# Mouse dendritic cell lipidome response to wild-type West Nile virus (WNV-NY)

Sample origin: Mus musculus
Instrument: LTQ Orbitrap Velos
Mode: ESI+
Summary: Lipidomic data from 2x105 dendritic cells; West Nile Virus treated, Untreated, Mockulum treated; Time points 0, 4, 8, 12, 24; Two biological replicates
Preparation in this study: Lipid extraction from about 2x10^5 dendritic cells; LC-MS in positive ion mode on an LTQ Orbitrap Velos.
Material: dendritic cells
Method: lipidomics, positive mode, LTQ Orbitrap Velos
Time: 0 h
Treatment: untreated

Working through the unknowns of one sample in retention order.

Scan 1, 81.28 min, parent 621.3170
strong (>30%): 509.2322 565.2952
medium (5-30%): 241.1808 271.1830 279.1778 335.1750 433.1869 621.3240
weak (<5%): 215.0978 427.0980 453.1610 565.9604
C33H51O7P2+; most likely C33H50O7P2 as [M+H]+. No structure assigned. Likely class: Benzene and substituted derivatives. This scan alone may not settle the call.
Candidates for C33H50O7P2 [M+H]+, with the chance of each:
CC(C)(C)c1ccc(OP2OCC3(CO2)COP(=O)(Oc2ccc(C(C)(C)C)cc2C(C)(C)C)OC3)c(C(C)(C)C)c1 (29%)
CC(C)(C)c1ccc(OP2(=O)OCC3(CO2)COP(=O)(c2ccc(C(C)(C)C)cc2C(C)(C)C)OC3)c(C(C)(C)C)c1 (in silico) (3%)
other (68%)
Peaks:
m/z 621.3240 C33H51O7P2+ precursor
m/z 565.2952 C30H47O6P2+ (C3H4O lost)
m/z 453.1610 C22H31O6P2+
m/z 279.1778 C20H23O+
m/z 241.1808 C14H25O3+
m/z 215.0978 C7H21O3P2+

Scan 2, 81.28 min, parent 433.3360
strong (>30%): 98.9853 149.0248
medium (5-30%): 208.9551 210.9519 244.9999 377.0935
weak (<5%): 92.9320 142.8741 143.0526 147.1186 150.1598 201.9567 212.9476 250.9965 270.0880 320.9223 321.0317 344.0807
Tentative composition C27H45O4+. Much of the strong signal is not assigned to this ion.

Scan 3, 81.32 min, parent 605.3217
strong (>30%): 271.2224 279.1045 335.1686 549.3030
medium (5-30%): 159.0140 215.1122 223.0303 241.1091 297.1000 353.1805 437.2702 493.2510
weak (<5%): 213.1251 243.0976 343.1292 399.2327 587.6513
Likely Bis (2,4-di-tert-butylphenyl) pentaerythritol diphosphite, CC(C)(C)c1ccc(OP2OCC3(CO2)COP(Oc2ccc(C(C)(C)C)cc2C(C)(C)C)OC3)c(C(C)(C)C)c1 (C33H50O6P2, [M+H]+). Likely class: Benzene and substituted derivatives. This scan alone may not settle the call.
Candidates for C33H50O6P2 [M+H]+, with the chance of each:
Bis (2,4-di-tert-butylphenyl) pentaerythritol diphosphite, CC(C)(C)c1ccc(OP2OCC3(CO2)COP(Oc2ccc(C(C)(C)C)cc2C(C)(C)C)OC3)c(C(C)(C)C)c1 (73%)
other (27%)
Peaks:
m/z 335.1686 C22H23O3+
m/z 223.0303 C7H13O4P2+

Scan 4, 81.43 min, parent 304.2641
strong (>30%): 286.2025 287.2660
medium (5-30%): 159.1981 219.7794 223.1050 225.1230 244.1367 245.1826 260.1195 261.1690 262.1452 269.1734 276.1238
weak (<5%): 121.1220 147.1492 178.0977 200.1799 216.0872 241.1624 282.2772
The ion is C18H35NNaO+. This ion alone may not settle the call. Much of the strong signal is not assigned to this ion.

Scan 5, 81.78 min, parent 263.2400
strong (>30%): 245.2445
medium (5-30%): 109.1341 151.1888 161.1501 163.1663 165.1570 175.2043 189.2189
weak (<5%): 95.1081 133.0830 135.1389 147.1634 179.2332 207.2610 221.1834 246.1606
The ion is C18H31O+. This scan alone may not settle the call. Much of the strong signal is not assigned to this ion.

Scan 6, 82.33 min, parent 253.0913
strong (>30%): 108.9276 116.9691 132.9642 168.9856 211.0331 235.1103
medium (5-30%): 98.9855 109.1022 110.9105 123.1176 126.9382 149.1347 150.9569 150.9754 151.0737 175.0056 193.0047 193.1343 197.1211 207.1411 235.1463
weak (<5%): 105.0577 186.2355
Small ions: 149.1347 C11H17+, 109.1022 C8H13+. No formula scored well. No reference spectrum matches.

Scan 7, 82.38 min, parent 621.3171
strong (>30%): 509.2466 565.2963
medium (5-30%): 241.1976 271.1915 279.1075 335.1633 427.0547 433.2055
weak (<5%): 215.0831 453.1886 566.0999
The ion is C33H51O7P2+. This scan alone may not settle the call.

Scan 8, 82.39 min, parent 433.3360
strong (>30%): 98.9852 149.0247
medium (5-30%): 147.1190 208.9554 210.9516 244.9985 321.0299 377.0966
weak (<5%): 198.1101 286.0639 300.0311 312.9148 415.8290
Tentative composition C27H45O4+.

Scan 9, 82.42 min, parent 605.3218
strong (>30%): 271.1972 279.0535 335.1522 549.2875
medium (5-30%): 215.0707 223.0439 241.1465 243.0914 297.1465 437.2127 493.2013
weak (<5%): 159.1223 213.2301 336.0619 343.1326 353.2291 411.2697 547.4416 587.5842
The ion is C33H51O6P2+. This scan alone may not settle the call.

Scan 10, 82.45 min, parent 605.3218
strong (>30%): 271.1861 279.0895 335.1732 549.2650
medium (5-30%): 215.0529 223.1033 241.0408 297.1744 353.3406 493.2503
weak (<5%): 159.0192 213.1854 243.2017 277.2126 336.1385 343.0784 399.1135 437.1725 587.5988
Likely Bis (2,4-di-tert-butylphenyl) pentaerythritol diphosphite, CC(C)(C)c1ccc(OP2OCC3(CO2)COP(Oc2ccc(C(C)(C)C)cc2C(C)(C)C)OC3)c(C(C)(C)C)c1 (C33H50O6P2, [M+H]+). This scan alone may not settle the call.
Candidates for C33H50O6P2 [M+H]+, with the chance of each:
Bis (2,4-di-tert-butylphenyl) pentaerythritol diphosphite, CC(C)(C)c1ccc(OP2OCC3(CO2)COP(Oc2ccc(C(C)(C)C)cc2C(C)(C)C)OC3)c(C(C)(C)C)c1 (73%)
other (27%)
Peaks:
m/z 437.1725 C22H31O5P2+
m/z 241.0408 C7H15O5P2+

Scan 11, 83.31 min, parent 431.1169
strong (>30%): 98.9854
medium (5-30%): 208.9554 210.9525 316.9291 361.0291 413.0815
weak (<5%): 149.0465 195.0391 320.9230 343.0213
Candidate ion formulas, none certain: C18H24KN4O4S+ (73% of fragment height). The first would be C18H24N4O4S as [M+K]+. Under C18H24KN4O4S+: peaks explained: 208.9554 C4H2KN4O2S+, 98.9854 C2H4KO2+. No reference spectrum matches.

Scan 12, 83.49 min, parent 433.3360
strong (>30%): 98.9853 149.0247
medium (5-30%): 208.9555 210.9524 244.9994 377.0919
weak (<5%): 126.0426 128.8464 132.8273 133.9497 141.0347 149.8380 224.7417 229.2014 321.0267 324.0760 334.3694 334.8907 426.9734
Tentative composition C27H45O4+. Much of the strong signal is not assigned to this ion.

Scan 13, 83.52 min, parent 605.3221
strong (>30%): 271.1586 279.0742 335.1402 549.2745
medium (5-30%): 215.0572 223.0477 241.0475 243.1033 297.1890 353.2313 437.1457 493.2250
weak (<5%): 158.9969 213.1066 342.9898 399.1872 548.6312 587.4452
The ion is C33H51O6P2+. This scan alone may not settle the call.

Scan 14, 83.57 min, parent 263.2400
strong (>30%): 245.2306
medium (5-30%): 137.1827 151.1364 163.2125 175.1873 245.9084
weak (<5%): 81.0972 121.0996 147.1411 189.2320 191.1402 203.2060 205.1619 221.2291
Tentative composition C18H31O+.
Candidates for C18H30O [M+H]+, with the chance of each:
CCCCC1=CCCC2(C)CCC3CC12OC3(C)C (22%)
other (78%)
Peaks:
m/z 245.2306 C18H29+ (H2O lost)

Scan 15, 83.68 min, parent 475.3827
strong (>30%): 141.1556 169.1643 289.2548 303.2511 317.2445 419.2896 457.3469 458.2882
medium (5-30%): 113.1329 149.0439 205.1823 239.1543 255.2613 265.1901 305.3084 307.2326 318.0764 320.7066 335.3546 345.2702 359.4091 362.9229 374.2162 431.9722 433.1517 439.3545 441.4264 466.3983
Tentative composition C30H51O4+. Much of the strong signal is not assigned to this ion.

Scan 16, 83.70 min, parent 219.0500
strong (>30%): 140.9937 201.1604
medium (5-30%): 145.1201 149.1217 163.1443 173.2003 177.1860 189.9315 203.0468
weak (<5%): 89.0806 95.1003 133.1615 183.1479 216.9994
The ion is C12H11O2S+. This scan alone may not settle the call. Much of the strong signal is not assigned to this ion.

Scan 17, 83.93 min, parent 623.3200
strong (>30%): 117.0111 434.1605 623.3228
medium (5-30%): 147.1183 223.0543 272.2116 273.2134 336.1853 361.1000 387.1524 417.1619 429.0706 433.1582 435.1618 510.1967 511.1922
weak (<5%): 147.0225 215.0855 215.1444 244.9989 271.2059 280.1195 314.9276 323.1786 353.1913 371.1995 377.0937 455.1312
Tentative composition C33H51O7P2+. The selected precursor is its M+2 isotope peak.

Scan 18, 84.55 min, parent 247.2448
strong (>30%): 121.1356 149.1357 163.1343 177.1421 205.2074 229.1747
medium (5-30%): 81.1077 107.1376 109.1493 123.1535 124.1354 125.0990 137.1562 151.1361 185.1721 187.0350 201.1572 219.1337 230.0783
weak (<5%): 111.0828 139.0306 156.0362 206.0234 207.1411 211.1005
The ion is C18H31+. This scan alone may not settle the call. Much of the strong signal is not assigned to this ion.

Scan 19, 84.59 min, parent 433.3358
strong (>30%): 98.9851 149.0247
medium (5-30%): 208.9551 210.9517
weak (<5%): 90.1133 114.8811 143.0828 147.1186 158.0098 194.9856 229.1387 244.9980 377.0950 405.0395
Tentative composition C27H45O4+. Much of the strong signal is not assigned to this ion.
